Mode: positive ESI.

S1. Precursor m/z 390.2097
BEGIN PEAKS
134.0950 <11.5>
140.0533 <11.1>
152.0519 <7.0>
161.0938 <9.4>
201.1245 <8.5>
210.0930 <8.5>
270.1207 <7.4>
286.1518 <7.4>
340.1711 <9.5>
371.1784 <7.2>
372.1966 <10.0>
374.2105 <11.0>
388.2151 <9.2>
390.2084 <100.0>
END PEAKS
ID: Best ion formula, uncertain: C22H32NO3S+. This scan alone may not settle the call. Observed at 3.2 min.

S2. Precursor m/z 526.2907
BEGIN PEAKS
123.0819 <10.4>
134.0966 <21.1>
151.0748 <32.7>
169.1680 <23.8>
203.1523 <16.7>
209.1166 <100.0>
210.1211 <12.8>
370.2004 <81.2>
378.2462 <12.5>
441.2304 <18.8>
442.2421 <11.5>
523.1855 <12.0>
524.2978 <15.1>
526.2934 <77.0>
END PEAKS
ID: Low-mass fragments fit 134.0966 C9H12N+. Observed at 3.2 min.

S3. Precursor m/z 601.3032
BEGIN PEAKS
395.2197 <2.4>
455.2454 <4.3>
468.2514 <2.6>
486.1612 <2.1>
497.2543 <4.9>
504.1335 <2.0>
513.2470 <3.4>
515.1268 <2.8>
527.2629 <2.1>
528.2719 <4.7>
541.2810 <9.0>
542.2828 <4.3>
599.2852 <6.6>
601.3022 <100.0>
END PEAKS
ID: Precursor loses C2H4O2 to 541.2810, C6H10O4 to 455.2454. Observed at 3.3 min.

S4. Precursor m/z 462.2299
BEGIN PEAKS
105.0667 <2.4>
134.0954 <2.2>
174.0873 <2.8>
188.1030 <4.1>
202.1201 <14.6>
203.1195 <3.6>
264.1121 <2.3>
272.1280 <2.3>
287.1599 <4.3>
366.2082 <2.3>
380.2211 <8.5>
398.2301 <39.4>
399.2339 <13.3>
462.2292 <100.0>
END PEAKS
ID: Likely formula C23H37NO5S ([M+Na]+, ion C23H37NNaO5S+). Observed at 3.3 min.
Annotated peaks: m/z 134.0954 C9H12N+; m/z 202.1201 C11H17NNaO+; m/z 272.1280 C11H23NNaO3S+; m/z 287.1599 C16H24NaO3+; m/z 398.2301 C22H33NNaO4+ (loss of CH4OS); m/z 462.2292 C23H37NNaO5S+ (precursor)

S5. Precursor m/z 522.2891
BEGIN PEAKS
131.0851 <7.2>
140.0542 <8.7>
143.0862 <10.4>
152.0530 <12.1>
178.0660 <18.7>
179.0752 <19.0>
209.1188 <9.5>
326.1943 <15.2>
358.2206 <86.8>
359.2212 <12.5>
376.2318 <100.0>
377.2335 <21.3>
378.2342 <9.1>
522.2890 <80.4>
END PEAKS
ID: Precursor loses C6H10O4 to 376.2318. Low-mass fragments fit 143.0862 C11H11+, 131.0851 C10H11+. Tentative formulas, best first: C28H44NO6S+ 0.37. Observed at 3.3 min.

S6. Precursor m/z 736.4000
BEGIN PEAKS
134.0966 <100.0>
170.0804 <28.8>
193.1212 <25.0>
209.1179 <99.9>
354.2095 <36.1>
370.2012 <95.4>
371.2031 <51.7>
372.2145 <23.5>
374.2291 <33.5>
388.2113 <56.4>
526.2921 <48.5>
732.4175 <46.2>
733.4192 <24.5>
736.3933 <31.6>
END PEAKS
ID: Low-mass fragments fit 134.0966 C9H12N+. Observed at 3.4 min.

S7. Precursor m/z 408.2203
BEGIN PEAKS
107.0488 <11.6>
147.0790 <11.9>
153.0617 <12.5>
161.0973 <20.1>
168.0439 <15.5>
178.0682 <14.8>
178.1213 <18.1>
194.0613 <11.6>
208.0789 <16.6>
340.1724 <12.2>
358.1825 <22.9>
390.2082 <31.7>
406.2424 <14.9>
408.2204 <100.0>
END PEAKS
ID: Best ion formula, uncertain: C22H34NO4S+. This scan alone may not settle the call. Observed at 3.4 min.
Annotated peaks: m/z 107.0488 C7H7O+; m/z 153.0617 C8H11NS+•; m/z 168.0439 C11H6NO+; m/z 178.0682 C10H12NS+; m/z 178.1213 C11H16NO+; m/z 208.0789 C11H14NOS+; m/z 340.1724 C21H26NOS+ (loss of CH8O3); m/z 358.1825 C21H28NO2S+ (loss of CH6O2); m/z 390.2082 C22H32NO3S+ (loss of H2O); m/z 408.2204 C22H34NO4S+ (precursor)

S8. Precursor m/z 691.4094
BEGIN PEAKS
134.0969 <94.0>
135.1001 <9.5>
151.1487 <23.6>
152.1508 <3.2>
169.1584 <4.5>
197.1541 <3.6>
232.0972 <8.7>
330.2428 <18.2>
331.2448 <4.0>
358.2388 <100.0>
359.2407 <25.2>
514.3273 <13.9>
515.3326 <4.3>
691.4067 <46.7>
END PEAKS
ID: Best ion formula, uncertain: C39H55N4O7+. Another ion of the same compound would help confirm this. Observed at 3.4 min.
Annotated peaks: m/z 134.0969 C9H12N+; m/z 151.1487 C11H19+; m/z 169.1584 C11H21O+; m/z 232.0972 C13H14NO3+; m/z 330.2428 C21H32NO2+; m/z 358.2388 C22H32NO3+; m/z 514.3273 C29H44N3O5+; m/z 691.4067 C39H55N4O7+ (precursor)

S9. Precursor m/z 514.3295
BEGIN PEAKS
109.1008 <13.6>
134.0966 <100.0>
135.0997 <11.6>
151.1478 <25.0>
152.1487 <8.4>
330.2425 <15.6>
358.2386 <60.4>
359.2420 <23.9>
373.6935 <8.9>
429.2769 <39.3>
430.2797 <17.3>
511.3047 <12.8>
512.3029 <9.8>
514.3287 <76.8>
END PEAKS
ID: Low-mass fragments fit 151.1478 C11H19+, 134.0966 C9H12N+, 109.1008 C8H13+. Observed at 3.4 min.

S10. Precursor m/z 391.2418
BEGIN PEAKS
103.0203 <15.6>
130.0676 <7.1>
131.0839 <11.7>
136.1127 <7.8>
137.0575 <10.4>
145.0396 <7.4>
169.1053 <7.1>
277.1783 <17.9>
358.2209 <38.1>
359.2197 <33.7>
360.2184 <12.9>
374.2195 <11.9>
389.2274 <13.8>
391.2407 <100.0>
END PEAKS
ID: Low-mass fragments fit 136.1127 C9H14N+. Observed at 3.4 min.

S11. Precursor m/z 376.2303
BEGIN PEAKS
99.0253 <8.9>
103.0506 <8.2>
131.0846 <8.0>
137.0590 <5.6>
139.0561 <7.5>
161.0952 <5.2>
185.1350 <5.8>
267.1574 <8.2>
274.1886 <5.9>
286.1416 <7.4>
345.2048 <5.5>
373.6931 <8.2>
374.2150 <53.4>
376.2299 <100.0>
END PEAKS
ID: Best ion formula, uncertain: C22H34NO2S+. This scan alone may not settle the call. Observed at 3.5 min.

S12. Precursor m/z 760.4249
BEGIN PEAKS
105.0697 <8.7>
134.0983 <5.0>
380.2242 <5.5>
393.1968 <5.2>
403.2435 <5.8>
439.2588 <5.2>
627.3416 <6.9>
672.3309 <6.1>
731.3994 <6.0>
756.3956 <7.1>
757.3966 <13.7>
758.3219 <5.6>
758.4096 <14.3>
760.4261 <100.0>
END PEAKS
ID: Likely formula C40H59N5O8 ([M+Na]+, ion C40H59N5NaO8+). Another ion of the same compound would help confirm this. Observed at 3.5 min.
Annotated peaks: m/z 105.0697 C8H9+; m/z 731.3994 C39H56N4NaO8+ (loss of CH3N); m/z 760.4261 C40H59N5NaO8+ (precursor)

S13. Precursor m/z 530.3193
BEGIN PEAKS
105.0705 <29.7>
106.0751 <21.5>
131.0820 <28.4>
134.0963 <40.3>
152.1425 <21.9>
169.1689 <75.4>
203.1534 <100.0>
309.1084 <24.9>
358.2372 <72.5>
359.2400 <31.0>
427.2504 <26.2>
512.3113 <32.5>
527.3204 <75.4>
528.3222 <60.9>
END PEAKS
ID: Low-mass fragments fit 169.1689 C10H21N2+, 134.0963 C9H12N+, 105.0705 C8H9+. Observed at 3.5 min.

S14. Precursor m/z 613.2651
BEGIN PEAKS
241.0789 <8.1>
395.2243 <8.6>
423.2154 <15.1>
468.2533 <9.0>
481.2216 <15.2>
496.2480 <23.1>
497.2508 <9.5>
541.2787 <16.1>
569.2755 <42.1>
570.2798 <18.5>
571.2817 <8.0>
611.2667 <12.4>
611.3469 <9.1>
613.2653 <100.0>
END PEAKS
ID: Precursor loses CO2 to 569.2755, C5H8O4 to 481.2216. Observed at 3.5 min.

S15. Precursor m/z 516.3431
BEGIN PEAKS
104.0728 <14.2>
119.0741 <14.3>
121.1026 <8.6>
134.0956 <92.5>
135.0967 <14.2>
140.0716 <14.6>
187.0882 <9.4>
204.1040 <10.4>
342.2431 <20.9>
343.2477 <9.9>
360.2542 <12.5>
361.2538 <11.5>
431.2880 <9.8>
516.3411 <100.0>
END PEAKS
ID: Low-mass fragments fit 140.0716 C7H10NO2+, 134.0956 C9H12N+. Observed at 3.6 min.

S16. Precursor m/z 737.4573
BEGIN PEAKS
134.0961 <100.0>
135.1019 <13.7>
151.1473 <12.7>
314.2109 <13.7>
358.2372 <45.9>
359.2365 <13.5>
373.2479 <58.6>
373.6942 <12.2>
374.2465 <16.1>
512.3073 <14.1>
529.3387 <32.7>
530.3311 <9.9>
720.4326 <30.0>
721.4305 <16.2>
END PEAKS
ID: Best ion formula, uncertain: C40H61N6O7+. Another ion of the same compound would help confirm this. Observed at 3.6 min.
Annotated peaks: m/z 134.0961 C9H12N+; m/z 151.1473 C11H19+; m/z 314.2109 C20H28NO2+; m/z 358.2372 C22H32NO3+; m/z 359.2365 C26H31O+; m/z 373.2479 C22H33N2O3+; m/z 374.2465 C26H32NO+; m/z 512.3073 C24H42N5O7+; m/z 530.3311 C28H44N5O5+; m/z 720.4326 C40H58N5O7+ (loss of NH3); m/z 721.4305 C39H57N6O7+ (loss of CH4)

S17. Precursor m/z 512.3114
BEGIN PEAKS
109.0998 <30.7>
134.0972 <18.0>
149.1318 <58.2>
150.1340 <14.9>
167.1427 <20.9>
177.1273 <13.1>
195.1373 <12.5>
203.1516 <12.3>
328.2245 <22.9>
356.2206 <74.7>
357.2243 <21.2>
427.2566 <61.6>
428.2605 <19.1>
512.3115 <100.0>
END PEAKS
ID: Low-mass fragments fit 149.1318 C11H17+, 134.0972 C9H12N+. Observed at 3.7 min.

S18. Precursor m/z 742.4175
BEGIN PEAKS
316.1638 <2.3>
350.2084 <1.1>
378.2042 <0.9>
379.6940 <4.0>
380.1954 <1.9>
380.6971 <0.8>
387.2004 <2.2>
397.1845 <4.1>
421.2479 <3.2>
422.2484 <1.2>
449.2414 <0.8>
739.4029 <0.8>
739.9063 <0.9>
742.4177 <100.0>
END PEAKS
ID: Likely formula C40H57N5O7 ([M+Na]+, ion C40H57N5NaO7+). Observed at 3.7 min.

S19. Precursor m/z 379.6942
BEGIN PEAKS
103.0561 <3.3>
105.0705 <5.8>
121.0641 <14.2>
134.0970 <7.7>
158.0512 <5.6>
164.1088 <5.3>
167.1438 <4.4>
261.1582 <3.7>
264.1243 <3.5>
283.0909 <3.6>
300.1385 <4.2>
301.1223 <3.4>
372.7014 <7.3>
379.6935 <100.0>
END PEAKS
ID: Low-mass fragments fit 167.1438 C11H19O+, 134.0970 C9H12N+, 105.0705 C8H9+. Observed at 3.7 min.

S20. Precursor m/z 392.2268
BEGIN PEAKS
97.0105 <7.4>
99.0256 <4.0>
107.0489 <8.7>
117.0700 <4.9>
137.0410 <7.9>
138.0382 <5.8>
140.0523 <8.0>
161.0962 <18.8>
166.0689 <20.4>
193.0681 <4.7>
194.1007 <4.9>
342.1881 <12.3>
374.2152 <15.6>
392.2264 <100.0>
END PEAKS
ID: Best ion formula, uncertain: C22H34NO3S+. Observed at 3.7 min.
Annotated peaks: m/z 97.0105 C5H5S+; m/z 99.0256 C5H7S+; m/z 107.0489 C7H7O+; m/z 117.0700 C9H9+; m/z 137.0410 C8H9S+; m/z 138.0382 C7H8NS+; m/z 140.0523 C7H10NS+; m/z 161.0962 C11H13O+; m/z 166.0689 C9H12NS+; m/z 193.0681 C11H13OS+; m/z 194.1007 C11H16NS+; m/z 342.1881 C21H28NOS+ (loss of CH6O2); m/z 374.2152 C22H32NO2S+ (loss of H2O); m/z 392.2264 C22H34NO3S+ (precursor)

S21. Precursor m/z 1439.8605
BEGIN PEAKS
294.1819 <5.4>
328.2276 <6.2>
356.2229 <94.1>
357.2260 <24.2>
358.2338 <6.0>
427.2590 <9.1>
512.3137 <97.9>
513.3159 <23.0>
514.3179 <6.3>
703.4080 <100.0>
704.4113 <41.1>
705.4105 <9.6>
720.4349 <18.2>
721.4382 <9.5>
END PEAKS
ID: Best ion formula, uncertain: C80H115N10O14+. Observed at 3.7 min.

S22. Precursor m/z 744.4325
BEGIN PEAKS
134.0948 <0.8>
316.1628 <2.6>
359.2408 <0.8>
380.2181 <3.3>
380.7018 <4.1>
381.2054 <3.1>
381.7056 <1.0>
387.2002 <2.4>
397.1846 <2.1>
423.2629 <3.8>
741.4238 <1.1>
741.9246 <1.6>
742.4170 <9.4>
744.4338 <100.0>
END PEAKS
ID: Best ion formula, uncertain: C40H59N5NaO7+. Another ion of the same compound would help confirm this. Observed at 3.8 min.

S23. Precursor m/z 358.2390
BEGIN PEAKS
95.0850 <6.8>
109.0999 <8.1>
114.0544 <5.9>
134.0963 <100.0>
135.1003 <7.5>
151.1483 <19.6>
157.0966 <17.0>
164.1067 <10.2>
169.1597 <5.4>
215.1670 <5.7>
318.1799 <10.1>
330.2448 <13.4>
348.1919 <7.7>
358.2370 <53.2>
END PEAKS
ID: Best ion formula, uncertain: C22H32NO3+. This scan alone may not settle the call. Observed at 3.8 min.
Annotated peaks: m/z 95.0850 C7H11+; m/z 114.0544 C5H8NO2+; m/z 134.0963 C9H12N+; m/z 151.1483 C11H19+; m/z 164.1067 C10H14NO+; m/z 169.1597 C11H21O+; m/z 330.2448 C21H32NO2+ (loss of CO); m/z 358.2370 C22H32NO3+ (precursor)
Candidates for C22H31NO3 [M+H]+, with the chance of each: CC(=O)OCC12COC(c3ccc(N(C)C)cc3)C(C(C)=CC1C)C2C 0.21; Epostane, CC1(O)CCC2C3CCC45OC4(C)C(O)=C(C#N)CC5(C)C3CCC21C 0.04; other 0.75

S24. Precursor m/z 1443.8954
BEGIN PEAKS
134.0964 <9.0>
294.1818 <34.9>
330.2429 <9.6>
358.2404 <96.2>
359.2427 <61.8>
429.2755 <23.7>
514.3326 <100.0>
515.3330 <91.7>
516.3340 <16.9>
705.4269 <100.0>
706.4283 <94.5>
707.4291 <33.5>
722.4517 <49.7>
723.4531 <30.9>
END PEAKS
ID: [2M+H]+ of C40H59N5O7; probably Carmabin B, COc1ccc(CC(C(N)=O)N(C)C(=O)C(C)N(C)C(=O)C(C)NC(=O)C(Cc2ccccc2)N(C)C(=O)C(C)CC(C)CCCCC(C)=O)cc1 or a near isomer. Another ion of the same compound would help confirm this. Observed at 3.8 min.
Annotated peaks: m/z 134.0964 C9H12N+; m/z 294.1818 C15H24N3O3+; m/z 330.2429 C21H32NO2+; m/z 358.2404 C11H32N7O6+

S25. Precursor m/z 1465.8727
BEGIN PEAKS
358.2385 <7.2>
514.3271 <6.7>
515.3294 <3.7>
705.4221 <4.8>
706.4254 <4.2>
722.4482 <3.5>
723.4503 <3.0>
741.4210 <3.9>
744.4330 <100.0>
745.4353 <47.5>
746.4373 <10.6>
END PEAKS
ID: Composition C80H118N10NaO14+; not identified further. Another ion of the same compound would help confirm this. Some main peaks are unassigned, so the spectrum may be mixed. Observed at 3.8 min.

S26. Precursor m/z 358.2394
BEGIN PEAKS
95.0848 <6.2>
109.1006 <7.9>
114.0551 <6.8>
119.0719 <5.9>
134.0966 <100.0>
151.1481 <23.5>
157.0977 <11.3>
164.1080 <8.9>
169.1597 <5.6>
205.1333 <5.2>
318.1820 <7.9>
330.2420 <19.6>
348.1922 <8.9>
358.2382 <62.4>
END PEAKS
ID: Best ion formula, uncertain: C22H32NO3+. This scan alone may not settle the call. Observed at 3.8 min.
Annotated peaks: m/z 95.0848 C7H11+; m/z 109.1006 C8H13+; m/z 114.0551 C5H8NO2+; m/z 134.0966 C9H12N+; m/z 151.1481 C11H19+; m/z 169.1597 C11H21O+; m/z 330.2420 C21H32NO2+ (loss of CO); m/z 358.2382 C22H32NO3+ (precursor)
Candidates for C22H31NO3 [M+H]+, with the chance of each: CC(=O)OCC12COC(c3ccc(N(C)C)cc3)C(C(C)=CC1C)C2C 0.21; Epostane, CC1(O)CCC2C3CCC45OC4(C)C(O)=C(C#N)CC5(C)C3CCC21C 0.04; other 0.75

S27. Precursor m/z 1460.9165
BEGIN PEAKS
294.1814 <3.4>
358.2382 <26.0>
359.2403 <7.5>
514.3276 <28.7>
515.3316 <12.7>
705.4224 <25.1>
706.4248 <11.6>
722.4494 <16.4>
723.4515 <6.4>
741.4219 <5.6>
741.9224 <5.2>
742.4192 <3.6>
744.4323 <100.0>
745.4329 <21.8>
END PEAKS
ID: Composition C80H122N11O14+; not identified further. Another ion of the same compound would help confirm this. Some main peaks are unassigned, so the spectrum may be mixed. Observed at 3.8 min.

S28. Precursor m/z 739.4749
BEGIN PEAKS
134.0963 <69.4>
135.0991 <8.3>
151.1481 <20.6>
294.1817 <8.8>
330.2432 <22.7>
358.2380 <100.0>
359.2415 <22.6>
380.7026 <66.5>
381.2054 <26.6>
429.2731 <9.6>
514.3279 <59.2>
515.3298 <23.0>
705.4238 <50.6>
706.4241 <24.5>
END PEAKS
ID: [M+NH4]+ of C40H59N5O7; probably Carmabin B, COc1ccc(CC(C(N)=O)N(C)C(=O)C(C)N(C)C(=O)C(C)NC(=O)C(Cc2ccccc2)N(C)C(=O)C(C)CC(C)CCCCC(C)=O)cc1 or a near isomer. Likely class: Carboxylic acids and derivatives. Observed at 3.9 min.
Annotated peaks: m/z 134.0963 C9H12N+; m/z 151.1481 C11H19+; m/z 294.1817 C15H24N3O3+; m/z 330.2432 C21H32NO2+; m/z 358.2380 C22H32NO3+
Candidates for C40H59N5O7 [M+NH4]+, with the chance of each: Carmabin B, COc1ccc(CC(C(N)=O)N(C)C(=O)C(C)N(C)C(=O)C(C)NC(=O)C(Cc2ccccc2)N(C)C(=O)C(C)CC(C)CCCCC(C)=O)cc1 0.41; other 0.59

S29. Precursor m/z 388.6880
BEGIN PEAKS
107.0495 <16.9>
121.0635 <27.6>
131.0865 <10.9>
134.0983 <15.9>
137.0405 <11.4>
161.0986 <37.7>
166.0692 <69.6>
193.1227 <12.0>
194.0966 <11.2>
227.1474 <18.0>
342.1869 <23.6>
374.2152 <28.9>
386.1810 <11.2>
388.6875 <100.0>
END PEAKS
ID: Low-mass fragments fit 131.0865 C10H11+, 107.0495 C7H7O+. Observed at 3.9 min.

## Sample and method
Source: Cyanobacteria
Mass spectrometer: maXis
Project: Cyanobacteria Plate 32 33 34
MassIVE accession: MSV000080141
